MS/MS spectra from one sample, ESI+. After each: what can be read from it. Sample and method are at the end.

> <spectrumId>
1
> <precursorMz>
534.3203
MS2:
(86.0976 376)
(104.1070 2284) = C5H14NO+
(125.0005 413) = C2H6O4P+
(184.0736 9999) = C5H15NO4P+
(185.0778 602)
(258.1108 352)
(518.3260 874)
(519.3309 309)
(534.3177 2436) = C26H49NO8P+ (precursor)
Probably PC 18:2, C26H48NO8P, as [M+H]+. tR 5.9 min.

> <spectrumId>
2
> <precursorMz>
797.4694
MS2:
(135.1178 865) = C10H15+
(141.0184 5131) = C6H5O4+
(159.0273 973)
(163.0602 1509) = C6H11O5+
(163.1475 1093) = C12H19+
(177.1633 737) = C13H21+
(189.1619 1018)
(195.1726 1063)
(201.1656 801)
(203.1789 2153) = C15H23+
(205.1960 685) = C15H25+
(215.1788 872) = C16H23+
(217.1953 861) = C16H25+
(221.1892 1527) = C15H25O+
(233.1909 1082) = C16H25O+
(245.1910 745) = C17H25O+
(247.2069 1452)
(315.2729 674)
(383.3300 839) = C27H43O+
(405.3517 1340) = C30H45+
(423.3625 9999) = C30H47O+
(424.3677 3242)
(425.3692 1003)
(441.3734 7904) = C30H49O2+
(442.3778 2418)
(443.3818 681)
(599.3940 928) = C36H55O7+ (C6H14O7 lost)
(600.3941 719)
Tentatively Soyasaponin III, CC1(C)CC(O)C2(C)CCC3(C)C(=CCC4C5(C)CCC(OC6OC(C(=O)O)C(O)C(O)C6OC6OC(CO)C(O)C(O)C6O)C(C)(CO)C5CCC43C)C2C1 or a related isomer (C42H68O14, [M+H]+). Class: Prenol lipids. tR 5.9 min.
Candidates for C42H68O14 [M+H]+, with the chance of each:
- 0.68 Soyasaponin III, CC1(C)CC(O)C2(C)CCC3(C)C(=CCC4C5(C)CCC(OC6OC(C(=O)O)C(O)C(O)C6OC6OC(CO)C(O)C(O)C6O)C(C)(CO)C5CCC43C)C2C1
- 0.07 CC1(C)CC2C3=CCC4C5(C)CCC(OC6OC(C(=O)O)C(O)C(O)C6OC6OC(CO)C(O)C(O)C6O)C(C)(CO)C5CCC4(C)C3(C)CCC2(C)CC1O
- 0.25 not listed

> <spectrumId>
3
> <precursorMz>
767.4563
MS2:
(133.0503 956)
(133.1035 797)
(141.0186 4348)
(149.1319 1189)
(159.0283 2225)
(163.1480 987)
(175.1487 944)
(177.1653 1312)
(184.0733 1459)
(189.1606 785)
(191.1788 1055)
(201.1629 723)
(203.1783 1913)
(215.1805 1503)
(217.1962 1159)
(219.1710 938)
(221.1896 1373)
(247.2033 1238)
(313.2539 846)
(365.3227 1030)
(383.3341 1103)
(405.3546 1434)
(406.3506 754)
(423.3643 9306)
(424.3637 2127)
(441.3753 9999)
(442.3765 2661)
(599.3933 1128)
Composition C41H67O13+; not identified further. tR 6.0 min.

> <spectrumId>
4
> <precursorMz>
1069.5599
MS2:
(127.0394 812) = C6H7O3+
(129.0556 443) = C6H9O3+
(141.0181 618) = C6H5O4+
(145.0493 2746) = C6H9O4+
(147.0648 544) = C6H11O4+
(159.0291 309)
(177.1646 346)
(201.1656 328)
(203.1790 622) = C15H23+
(217.1951 709) = C16H25+
(365.3198 509) = C27H41+
(405.3525 2108) = C30H45+
(406.3560 765)
(423.3625 9999) = C30H47O+
(424.3657 3349)
(425.3721 414)
(441.3721 685) = C30H49O2+
(549.3932 348)
(567.4046 1247)
(568.4098 576)
(581.3804 433)
(599.3942 831) = C36H55O7+
[M+H]+ of C54H84O21; probably Soyasaponin bg, CC1=C(O)C(=O)CC(OC2CC(C)(C)CC3C4=CCC5C6(C)CCC(OC7OC(C(=O)O)C(O)C(O)C7OC7OC(CO)C(O)C(O)C7OC7OC(C)C(O)C(O)C7O)C(C)(CO)C6CCC5(C)C4(C)CCC23C)O1 or a near isomer. tR 6.1 min.
Candidates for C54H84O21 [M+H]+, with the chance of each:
- 0.72 Soyasaponin bg, CC1=C(O)C(=O)CC(OC2CC(C)(C)CC3C4=CCC5C6(C)CCC(OC7OC(C(=O)O)C(O)C(O)C7OC7OC(CO)C(O)C(O)C7OC7OC(C)C(O)C(O)C7O)C(C)(CO)C6CCC5(C)C4(C)CCC23C)O1
- 0.28 not listed

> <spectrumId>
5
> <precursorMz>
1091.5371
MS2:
(423.3641 407)
(507.1303 1252) = C27H23O10+
(1091.5399 9999) = C54H84NaO21+ (precursor)
[M+Na]+ of C54H84O21; probably Soyasaponin bg, CC1=C(O)C(=O)CC(OC2CC(C)(C)CC3C4=CCC5C6(C)CCC(OC7OC(C(=O)O)C(O)C(O)C7OC7OC(CO)C(O)C(O)C7OC7OC(C)C(O)C(O)C7O)C(C)(CO)C6CCC5(C)C4(C)CCC23C)O1 or a near isomer. Class: Prenol lipids. A better scan would help confirm this. tR 6.1 min.
Candidates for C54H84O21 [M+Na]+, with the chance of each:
- 0.75 Soyasaponin bg, CC1=C(O)C(=O)CC(OC2CC(C)(C)CC3C4=CCC5C6(C)CCC(OC7OC(C(=O)O)C(O)C(O)C7OC7OC(CO)C(O)C(O)C7OC7OC(C)C(O)C(O)C7O)C(C)(CO)C6CCC5(C)C4(C)CCC23C)O1
- 0.25 not listed

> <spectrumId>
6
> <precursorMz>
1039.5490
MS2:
(127.0383 815) = C6H7O3+
(141.0179 713) = C6H5O4+
(145.0493 2607) = C6H9O4+
(147.0638 512)
(159.0274 320)
(177.1618 392)
(189.1633 409) = C14H21+
(201.1649 389)
(203.1817 505)
(217.1956 821) = C16H25+
(365.3197 531) = C27H41+
(405.3513 1723) = C30H45+
(406.3542 758)
(423.3620 9999) = C30H47O+
(424.3653 3066)
(425.3670 590)
(441.3730 705) = C30H49O2+
(567.4038 1193)
(568.4038 390)
(581.3823 585) = C36H53O6+
(599.3936 771) = C36H55O7+
[M+H]+ of C53H82O20; probably 3-Rha(1-2)Ara(1-2)GluA-22-DDMP Soyasaponenol B (NMR), CC1=C(O)C(=O)CC(OC2CC(C)(C)CC3C4=CCC5C6(C)CCC(OC7OC(C(=O)O)C(O)C(O)C7OC7OCC(O)C(O)C7OC7OC(C)C(O)C(O)C7O)C(C)(CO)C6CCC5(C)C4(C)CCC23C)O1 or a near isomer. tR 6.2 min.
Candidates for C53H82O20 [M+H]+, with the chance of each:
- 0.80 3-Rha(1-2)Ara(1-2)GluA-22-DDMP Soyasaponenol B (NMR), CC1=C(O)C(=O)CC(OC2CC(C)(C)CC3C4=CCC5C6(C)CCC(OC7OC(C(=O)O)C(O)C(O)C7OC7OCC(O)C(O)C7OC7OC(C)C(O)C(O)C7O)C(C)(CO)C6CCC5(C)C4(C)CCC23C)O1
- 0.20 not listed

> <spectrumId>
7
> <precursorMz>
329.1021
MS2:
(161.0599 1783) = C10H9O2+ (C8H8O4 lost)
(180.0061 2347)
(181.0077 444)
(195.0284 9999) = C9H7O5+ (C9H10O lost)
(196.0340 637)
(198.0184 776)
(269.1904 325)
(329.1032 460) = C18H17O6+ (precursor)
[M+H]+ of C18H16O6, probably Betagarin, COc1ccccc1C1CC(=O)c2c(cc3c(c2OC)OCO3)O1. Class: Flavonoids. tR 6.2 min.
Candidates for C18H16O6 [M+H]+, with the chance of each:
- 0.73 Betagarin, COc1ccccc1C1CC(=O)c2c(cc3c(c2OC)OCO3)O1
- 0.27 not listed

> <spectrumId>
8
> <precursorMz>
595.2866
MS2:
(95.0838 511)
(98.9845 1113) = H4O4P+
(109.0988 317)
(119.0859 695) = C9H11+
(121.0997 533)
(135.1179 311)
(137.1334 374)
(149.1341 806)
(155.0108 983) = C3H8O5P+
(173.0204 542) = C3H10O6P+
(261.0364 441) = C6H14O9P+
(261.2233 1113)
(262.2278 469)
(317.0610 317)
(317.2501 422)
(335.0730 485) = C9H20O11P+
(335.2587 9999) = C21H35O3+
(336.2630 2510)
(337.2733 308)
(437.1973 1272)
Probably LPI 18:3, C27H47O12P, as [M+H]+. tR 6.3 min.

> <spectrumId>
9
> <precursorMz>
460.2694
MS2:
(107.0848 1263) = C8H11+
(119.0856 9999) = C9H11+
(120.0869 863)
(129.0537 553) = C6H9O3+
(133.0629 362)
(135.0798 5981) = C9H11O+
(136.0866 353)
(147.0551 379)
(184.0733 383)
(191.1086 410)
(281.1371 614)
(285.2426 597) = C17H33O3+ (C9H5NO3 lost)
(371.2109 405)
(415.2192 396)
Tentative composition C26H38NO6+. A better scan would help confirm this. tR 6.3 min.

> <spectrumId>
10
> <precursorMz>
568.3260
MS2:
(86.0958 393)
(104.1072 1824) = C5H14NO+
(184.0737 9999) = C5H15NO4P+
(185.0781 583)
(222.0883 530) = C8H17NO4P+
(239.0930 462)
(256.0947 1625) = C8H19NO6P+
(299.1133 908) = C14H19O7+
(312.1217 2915) = C11H23NO7P+
(313.1248 597)
(326.1386 1172)
(340.1542 408)
(368.1842 937) = C15H31NO7P+
(369.1856 397)
(423.2375 2746) = C23H35O7+ (C3H16NO3P lost)
(424.2436 593)
A weak lead: PC 18:1;O2, C26H50NO10P, [M+H]+. tR 6.4 min.

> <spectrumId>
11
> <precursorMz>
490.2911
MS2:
(104.1073 3017) = C5H14NO+
(146.9810 2365) = C2H5NaO4P+
(285.2409 2409)
(431.2183 9999) = C19H37NaO7P+ (C3H9N lost)
(432.2176 2383)
(487.3389 525)
(490.2950 1443) = C22H46NNaO7P+ (precursor)
Probably LPC 14:0, C22H46NO7P, as [M+Na]+. A better scan would help confirm this. tR 6.4 min.

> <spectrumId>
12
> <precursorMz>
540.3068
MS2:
(86.0980 537)
(104.1070 2405) = C5H14NO+
(146.9815 1721) = C2H5NaO4P+
(335.2590 834) = C21H35O3+
(336.2635 323)
(481.2319 9999) = C23H39NaO7P+ (C3H9N lost)
(482.2361 2832)
(483.2415 508)
(540.3045 1753) = C26H48NNaO7P+ (precursor)
C26H48NNaO7P+; most likely C26H48NO7P as [M+Na]+. No structure assigned. tR 6.5 min.

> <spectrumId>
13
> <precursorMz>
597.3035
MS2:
(98.9846 433) = H4O4P+
(155.0107 1407) = C3H8O5P+
(173.0199 348)
(261.0363 522) = C6H14O9P+
(263.2373 595) = C18H31O+
(335.0730 376)
(337.2738 9999) = C21H37O3+
(338.2781 2558)
A weak lead: LPI 18:2, C27H49O12P, [M+H]+. tR 6.6 min.

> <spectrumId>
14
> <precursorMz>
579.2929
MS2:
(81.0705 462) = C6H9+
(91.0563 327)
(95.0859 632) = C7H11+
(98.9844 2345) = H4O4P+
(107.0866 312)
(109.0302 310)
(109.1009 691) = C8H13+
(121.1013 527) = C9H13+
(123.1166 627) = C9H15+
(135.1178 682) = C10H15+
(137.1332 519) = C10H17+
(149.1322 602) = C11H17+
(155.0099 9999) = C3H8O5P+
(156.0155 527)
(161.1375 372)
(163.1487 334)
(184.0733 362)
(243.0299 327)
(245.2249 871)
(246.2314 357)
(263.2350 2326)
(264.2388 435)
(317.0627 989) = C9H18O10P+
(337.2746 3388) = C21H37O3+
(338.2755 971)
(473.1950 380)
Tentative composition C27H48O11P+. Class: Glycerophospholipids. tR 6.6 min.

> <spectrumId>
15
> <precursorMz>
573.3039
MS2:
(155.0100 1241) = C3H8O5P+
(173.0215 396)
(239.2370 306)
(313.2735 9999) = C19H37O3+
(314.2767 2201)
Probably LPI 16:0, C25H49O12P, as [M+H]+. tR 6.7 min.

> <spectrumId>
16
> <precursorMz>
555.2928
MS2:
(98.9850 837) = H4O4P+
(109.1011 363)
(123.1151 370)
(137.1325 412) = C10H17+
(155.0105 9999) = C3H8O5P+
(156.0161 535)
(173.0208 318)
(198.9754 490)
(239.2342 1521)
(313.2733 3108) = C19H37O3+
(314.2758 798)
(317.0628 522) = C9H18O10P+
(393.2417 659) = C19H38O6P+ (C6H10O5 lost)
(473.2007 396)
(474.2006 448)
Probably LPI 16:0, C25H49O12P, as [M+H-H2O]+. tR 6.8 min.

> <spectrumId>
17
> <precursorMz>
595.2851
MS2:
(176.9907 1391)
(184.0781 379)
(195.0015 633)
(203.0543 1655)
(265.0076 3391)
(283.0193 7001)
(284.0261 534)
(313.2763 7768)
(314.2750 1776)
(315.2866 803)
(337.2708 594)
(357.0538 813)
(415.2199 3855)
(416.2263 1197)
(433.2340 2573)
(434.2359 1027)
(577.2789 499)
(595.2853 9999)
Composition C25H49NaO12P+; not identified further. tR 6.8 min.

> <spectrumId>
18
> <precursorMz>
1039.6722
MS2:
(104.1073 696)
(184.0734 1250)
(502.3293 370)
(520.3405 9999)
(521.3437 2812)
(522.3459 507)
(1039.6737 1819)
Tentative composition C52H101N2O14P2+. Much of the strong signal is not assigned to this ion. tR 6.8 min.

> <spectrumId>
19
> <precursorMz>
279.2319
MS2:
(67.0552 1655) = C5H7+
(79.0544 1415) = C6H7+
(81.0707 9667) = C6H9+ (C12H22O2 lost)
(91.0541 568) = C7H7+ (C11H24O2 lost)
(93.0694 2502) = C7H9+ (C11H22O2 lost)
(95.0864 9999) = C7H11+ (C11H20O2 lost)
(105.0703 1684) = C8H9+ (C10H22O2 lost)
(107.0859 3786) = C8H11+ (C10H20O2 lost)
(109.1014 3725) = C8H13+ (C10H18O2 lost)
(119.0866 1171)
(121.1006 2193) = C9H13+ (C9H18O2 lost)
(123.1177 2429) = C9H15+ (C9H16O2 lost)
(131.0842 1826)
(133.1012 646) = C10H13+ (C8H18O2 lost)
(135.0814 583) = C9H11O+ (C9H20O lost)
(135.1149 2580)
(137.1328 1645) = C10H17+ (C8H14O2 lost)
(145.1012 1553) = C11H13+ (C7H18O2 lost)
(147.1164 832) = C11H15+ (C7H16O2 lost)
(149.0960 1293) = C10H13O+ (C8H18O lost)
(149.1330 1543) = C11H17+ (C7H14O2 lost)
(151.1516 539)
(154.9410 597)
(159.1170 813)
(163.1144 715)
(173.1305 1307)
(187.1498 563)
(279.2334 690) = C18H31O2+ (precursor)
Probably FA 18:3, C18H30O2, as [M+H]+. tR 7.1 min.

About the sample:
Source given for the study: food metagenome
Mass spectrometer: maXis
Run details: material: food; method: C18 reverse phase, positive ESI, maXis Impact HD; extract: ethanol-water
Title: GFOP - Food - Plate1-26;28
Accession: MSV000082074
